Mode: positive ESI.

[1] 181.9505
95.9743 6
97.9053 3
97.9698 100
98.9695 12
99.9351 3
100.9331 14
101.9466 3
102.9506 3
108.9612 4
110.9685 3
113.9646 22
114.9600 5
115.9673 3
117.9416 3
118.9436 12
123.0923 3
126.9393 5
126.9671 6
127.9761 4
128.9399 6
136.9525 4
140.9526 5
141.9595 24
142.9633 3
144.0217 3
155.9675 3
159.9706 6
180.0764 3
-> Reads as inorganic or metal-containing ion. (p = 0.80). Eluted at 16.6 min.

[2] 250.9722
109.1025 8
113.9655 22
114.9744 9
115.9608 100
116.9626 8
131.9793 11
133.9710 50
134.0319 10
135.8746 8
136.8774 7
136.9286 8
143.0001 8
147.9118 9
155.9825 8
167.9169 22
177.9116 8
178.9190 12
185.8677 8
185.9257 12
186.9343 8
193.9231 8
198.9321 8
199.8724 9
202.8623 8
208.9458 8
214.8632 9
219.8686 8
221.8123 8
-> Ranked ion formulas (unconfirmed): C7H8ClN2O2S2+ (54% of fragment height). Eluted at 17.0 min.

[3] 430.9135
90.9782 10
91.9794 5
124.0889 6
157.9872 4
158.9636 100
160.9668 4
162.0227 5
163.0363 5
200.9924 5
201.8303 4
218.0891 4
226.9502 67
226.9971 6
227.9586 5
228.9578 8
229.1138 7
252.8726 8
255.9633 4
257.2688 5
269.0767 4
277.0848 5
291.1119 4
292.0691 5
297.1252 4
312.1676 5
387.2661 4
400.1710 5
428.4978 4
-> Reads as inorganic or metal-containing ion. This scan alone may not settle the call. (p = 0.70). Eluted at 16.2 min.

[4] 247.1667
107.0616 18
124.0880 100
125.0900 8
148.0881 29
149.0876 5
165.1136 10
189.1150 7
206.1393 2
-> Tentative composition C12H19N6+. (p = 0.74). Eluted at 16.2 min.
Peak formulas, by exact mass: 107.0616 C6H7N2+ loss of C6H12N4 | 124.0880 C6H10N3+ loss of C6H9N3 | 148.0881 C8H10N3+ loss of C4H9N3 | 165.1136 C8H13N4+ loss of C4H6N2 | 189.1150 C10H13N4+ loss of C2H6N2

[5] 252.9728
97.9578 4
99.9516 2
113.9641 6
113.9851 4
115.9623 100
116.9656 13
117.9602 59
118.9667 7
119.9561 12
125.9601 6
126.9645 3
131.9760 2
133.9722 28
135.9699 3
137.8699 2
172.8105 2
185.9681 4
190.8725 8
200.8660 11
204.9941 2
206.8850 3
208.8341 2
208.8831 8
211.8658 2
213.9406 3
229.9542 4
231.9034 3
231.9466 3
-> Reads as inorganic or metal-containing ion. (p = 0.80). Eluted at 16.4 min.

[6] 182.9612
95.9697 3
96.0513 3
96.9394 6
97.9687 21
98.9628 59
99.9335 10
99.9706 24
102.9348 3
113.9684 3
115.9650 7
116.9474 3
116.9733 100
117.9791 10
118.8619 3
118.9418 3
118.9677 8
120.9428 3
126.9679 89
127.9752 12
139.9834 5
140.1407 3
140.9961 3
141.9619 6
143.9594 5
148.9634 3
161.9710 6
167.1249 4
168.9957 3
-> Reads as inorganic or metal-containing ion. (p = 0.80). Eluted at 16.3 min.

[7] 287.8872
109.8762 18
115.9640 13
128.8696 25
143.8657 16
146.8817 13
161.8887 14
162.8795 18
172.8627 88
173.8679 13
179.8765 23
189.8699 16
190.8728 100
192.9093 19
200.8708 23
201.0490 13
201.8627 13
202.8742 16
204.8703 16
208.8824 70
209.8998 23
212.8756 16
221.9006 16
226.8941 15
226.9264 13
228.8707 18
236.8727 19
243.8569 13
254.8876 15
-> Reads as inorganic or metal-containing ion. This scan alone may not settle the call. (p = 0.73). Eluted at 16.5 min.

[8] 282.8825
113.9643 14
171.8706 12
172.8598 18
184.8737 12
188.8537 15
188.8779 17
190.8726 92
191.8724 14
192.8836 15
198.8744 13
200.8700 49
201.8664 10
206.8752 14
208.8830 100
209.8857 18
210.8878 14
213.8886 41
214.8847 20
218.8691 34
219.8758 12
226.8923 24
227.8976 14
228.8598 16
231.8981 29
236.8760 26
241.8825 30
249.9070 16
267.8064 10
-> Reads as inorganic or metal-containing ion. (p = 0.80). Eluted at 16.5 min.

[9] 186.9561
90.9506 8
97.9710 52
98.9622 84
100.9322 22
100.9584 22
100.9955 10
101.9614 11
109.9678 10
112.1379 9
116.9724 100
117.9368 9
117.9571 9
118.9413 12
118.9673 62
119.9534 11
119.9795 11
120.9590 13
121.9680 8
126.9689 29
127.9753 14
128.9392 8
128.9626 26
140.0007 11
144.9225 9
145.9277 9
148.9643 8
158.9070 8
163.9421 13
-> Reads as inorganic or metal-containing ion. (p = 0.80). Eluted at 16.5 min.

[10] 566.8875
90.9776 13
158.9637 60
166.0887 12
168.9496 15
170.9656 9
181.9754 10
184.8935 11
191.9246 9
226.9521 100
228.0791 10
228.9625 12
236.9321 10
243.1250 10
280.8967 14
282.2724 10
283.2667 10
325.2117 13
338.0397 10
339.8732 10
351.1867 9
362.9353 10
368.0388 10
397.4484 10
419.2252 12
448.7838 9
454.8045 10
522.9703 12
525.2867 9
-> Likely salt cluster ion: C8O8F12Na5+. This scan alone may not settle the call. (p = 0.84). Eluted at 16.3 min.

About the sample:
Organism or sample type: Homo sapiens
MS platform: maXis
Study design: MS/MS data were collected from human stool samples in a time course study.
Method: maXis instrument, MS/MS
Material: stool
Study: Human Stool Study from Human Stool
Tags: Human, Time Course, Stool
